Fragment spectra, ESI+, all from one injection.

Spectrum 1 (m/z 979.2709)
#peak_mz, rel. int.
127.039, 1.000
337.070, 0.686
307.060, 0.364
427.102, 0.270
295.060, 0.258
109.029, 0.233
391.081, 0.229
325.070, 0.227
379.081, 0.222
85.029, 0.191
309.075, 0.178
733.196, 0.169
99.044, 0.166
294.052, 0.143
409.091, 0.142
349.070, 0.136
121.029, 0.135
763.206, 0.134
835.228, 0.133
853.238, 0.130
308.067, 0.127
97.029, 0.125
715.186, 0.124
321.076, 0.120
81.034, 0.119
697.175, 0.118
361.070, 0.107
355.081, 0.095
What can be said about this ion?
Ion formula probably C44H51O25+. Collision energy 27.5.
Peak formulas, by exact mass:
853.238 = C38H45O22+
835.228 = C38H43O21+
763.206 = C35H39O19+
733.196 = C34H37O18+
715.186 = C34H35O17+
697.175 = C34H33O16+
427.102 = C22H19O9+
409.091 = C22H17O8+
391.081 = C22H15O7+
379.081 = C21H15O7+
361.070 = C21H13O6+
355.081 = C19H15O7+
349.070 = C20H13O6+
337.070 = C19H13O6+
325.070 = C18H13O6+
321.076 = C19H13O5+
309.075 = C18H13O5+
308.067 = C18H12O5+•
307.060 = C18H11O5+
295.060 = C17H11O5+
294.052 = C17H10O5+•
127.039 = C6H7O3+
121.029 = C7H5O2+
109.029 = C6H5O2+
99.044 = C5H7O2+
97.029 = C5H5O2+
85.029 = C4H5O2+
81.034 = C5H5O+

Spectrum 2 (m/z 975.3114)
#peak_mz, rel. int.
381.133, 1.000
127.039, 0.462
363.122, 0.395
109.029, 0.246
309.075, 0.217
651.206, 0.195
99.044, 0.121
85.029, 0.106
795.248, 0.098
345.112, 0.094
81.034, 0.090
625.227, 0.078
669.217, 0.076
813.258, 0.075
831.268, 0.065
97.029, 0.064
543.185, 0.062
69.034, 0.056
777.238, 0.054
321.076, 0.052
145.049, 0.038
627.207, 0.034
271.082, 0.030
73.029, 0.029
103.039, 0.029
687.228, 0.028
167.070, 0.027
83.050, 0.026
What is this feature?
Ion formula probably C46H55O23+. Collision energy 27.5.
Peak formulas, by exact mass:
831.268 = C40H47O19+
813.258 = C40H45O18+
795.248 = C40H43O17+
777.238 = C40H41O16+
669.217 = C34H37O14+
651.206 = C34H35O13+
625.227 = C33H37O12+
543.185 = C28H31O11+
381.133 = C22H21O6+
363.122 = C22H19O5+
345.112 = C22H17O4+
321.076 = C19H13O5+
309.075 = C18H13O5+
127.039 = C6H7O3+
109.029 = C6H5O2+
99.044 = C5H7O2+
97.029 = C5H5O2+
85.029 = C4H5O2+
81.034 = C5H5O+
69.034 = C4H5O+

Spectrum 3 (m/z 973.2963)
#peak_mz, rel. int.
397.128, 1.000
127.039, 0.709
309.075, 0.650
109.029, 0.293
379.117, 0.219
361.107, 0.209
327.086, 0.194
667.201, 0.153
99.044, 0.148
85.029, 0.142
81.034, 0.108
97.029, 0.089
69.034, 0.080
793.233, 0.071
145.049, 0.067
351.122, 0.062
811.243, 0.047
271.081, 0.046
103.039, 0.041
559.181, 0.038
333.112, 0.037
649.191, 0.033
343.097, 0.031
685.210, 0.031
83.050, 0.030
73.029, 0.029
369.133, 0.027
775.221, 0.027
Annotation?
Ion formula probably C46H53O23+. Collision energy 27.5.
Peak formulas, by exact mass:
811.243 = C40H43O18+
793.233 = C40H41O17+
667.201 = C34H35O14+
397.128 = C22H21O7+
379.117 = C22H19O6+
361.107 = C22H17O5+
351.122 = C21H19O5+
327.086 = C18H15O6+
309.075 = C18H13O5+
271.081 = C12H15O7+
145.049 = C6H9O4+
127.039 = C6H7O3+
109.029 = C6H5O2+
103.039 = C4H7O3+
99.044 = C5H7O2+
97.029 = C5H5O2+
85.029 = C4H5O2+
81.034 = C5H5O+
69.034 = C4H5O+

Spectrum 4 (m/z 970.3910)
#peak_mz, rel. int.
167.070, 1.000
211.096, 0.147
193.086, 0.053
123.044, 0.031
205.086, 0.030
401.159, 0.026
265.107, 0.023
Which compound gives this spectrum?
Likely formula C45H60O22 ([M+NH4]+, ion C45H64NO22+). Collision energy 27.5.
Peak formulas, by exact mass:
211.096 = C11H15O4+
193.086 = C11H13O3+
167.070 = C9H11O3+

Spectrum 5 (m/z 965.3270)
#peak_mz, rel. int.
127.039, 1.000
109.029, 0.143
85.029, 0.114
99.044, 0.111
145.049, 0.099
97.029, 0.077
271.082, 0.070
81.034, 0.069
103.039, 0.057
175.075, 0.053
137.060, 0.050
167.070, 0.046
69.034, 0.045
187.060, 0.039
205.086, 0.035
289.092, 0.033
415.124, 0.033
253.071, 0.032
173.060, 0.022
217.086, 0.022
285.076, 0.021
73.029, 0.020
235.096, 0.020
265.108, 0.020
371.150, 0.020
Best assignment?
Ion formula probably C45H57O23+. Collision energy 27.5.
Peak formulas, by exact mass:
271.082 = C12H15O7+
175.075 = C11H11O2+
167.070 = C9H11O3+
145.049 = C6H9O4+
137.060 = C8H9O2+
127.039 = C6H7O3+
109.029 = C6H5O2+
103.039 = C4H7O3+
99.044 = C5H7O2+
97.029 = C5H5O2+
85.029 = C4H5O2+
81.034 = C5H5O+
69.034 = C4H5O+
Chance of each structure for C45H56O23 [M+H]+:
Epimedin K, COc1ccc(-c2oc3c(CC=C(C)C)c(OC4OC(CO)C(O)C(O)C4O)cc(O)c3c(=O)c2OC2OC(C)C(OC(C)=O)C(OC3OC(COC(C)=O)C(O)C(O)C3OC(C)=O)C2O)cc1 (14%)
COc1ccc(-c2oc3c(CC=C(C)C)c(OC4OC(CO)C(O)C(O)C4O)cc(O)c3c(=O)c2OC2OC(C)C(OC(C)=O)C(OC3OC(COC(C)=O)C(OC(C)=O)C(O)C3O)C2O)cc1 (5%)
other (81%)

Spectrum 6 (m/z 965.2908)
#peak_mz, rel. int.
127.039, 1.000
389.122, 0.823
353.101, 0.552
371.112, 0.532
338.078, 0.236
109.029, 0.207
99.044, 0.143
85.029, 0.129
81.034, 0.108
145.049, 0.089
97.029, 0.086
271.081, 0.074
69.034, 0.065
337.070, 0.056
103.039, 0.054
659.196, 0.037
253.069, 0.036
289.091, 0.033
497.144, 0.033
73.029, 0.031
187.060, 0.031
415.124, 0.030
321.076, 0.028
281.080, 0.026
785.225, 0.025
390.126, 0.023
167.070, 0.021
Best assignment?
Ion formula probably C44H53O24+. Collision energy 27.5.
Peak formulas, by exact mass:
389.122 = C20H21O8+
371.112 = C20H19O7+
353.101 = C20H17O6+
338.078 = C19H14O6+•
337.070 = C19H13O6+
271.081 = C12H15O7+
145.049 = C6H9O4+
127.039 = C6H7O3+
109.029 = C6H5O2+
103.039 = C4H7O3+
99.044 = C5H7O2+
97.029 = C5H5O2+
85.029 = C4H5O2+
81.034 = C5H5O+
69.034 = C4H5O+

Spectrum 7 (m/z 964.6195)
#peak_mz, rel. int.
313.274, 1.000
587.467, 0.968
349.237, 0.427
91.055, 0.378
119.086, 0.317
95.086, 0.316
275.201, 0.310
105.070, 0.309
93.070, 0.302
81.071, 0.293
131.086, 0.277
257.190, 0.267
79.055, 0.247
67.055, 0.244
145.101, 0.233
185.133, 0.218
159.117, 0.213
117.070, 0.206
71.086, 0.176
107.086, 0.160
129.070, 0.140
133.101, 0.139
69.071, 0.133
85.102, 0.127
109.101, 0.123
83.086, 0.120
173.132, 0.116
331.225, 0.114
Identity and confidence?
Small ions: 173.132 C13H17+, 159.117 C12H15+, 145.101 C11H13+, 133.101 C10H13+, 131.086 C10H11+, 129.070 C10H9+, 119.086 C9H11+, 117.070 C9H9+, 109.101 C8H13+, 107.086 C8H11+, 105.070 C8H9+, 95.086 C7H11+, 93.070 C7H9+, 91.055 C7H7+, 85.102 C6H13+, 81.071 C6H9+, 79.055 C6H7+. Often a marker: 91.055 (benzyl or tropylium); isomers are possible. No confident formula. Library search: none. Collision energy 27.5.

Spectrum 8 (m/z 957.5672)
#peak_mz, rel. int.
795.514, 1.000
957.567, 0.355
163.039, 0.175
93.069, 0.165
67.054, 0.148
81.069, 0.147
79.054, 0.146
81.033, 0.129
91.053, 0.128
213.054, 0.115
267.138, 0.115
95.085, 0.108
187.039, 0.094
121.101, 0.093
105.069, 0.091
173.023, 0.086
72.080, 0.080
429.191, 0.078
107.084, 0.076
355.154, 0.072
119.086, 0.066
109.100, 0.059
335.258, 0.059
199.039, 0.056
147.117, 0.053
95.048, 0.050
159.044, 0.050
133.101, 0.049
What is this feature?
Precursor loses C6H10O5 to 795.514. Small ions: 147.117 C11H15+, 121.101 C9H13+, 119.086 C9H11+, 81.069 C6H9+, 79.054 C6H7+, 72.080 C4H10N+, 67.054 C5H7+. No confident formula. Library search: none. Collision energy 27.5.

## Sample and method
Source given for the study: Ormosia hosiei
Acquired on: Q Exactive
Project: Reference metabolome of Ormosia hosiei, several tissues, redundant spectra removed
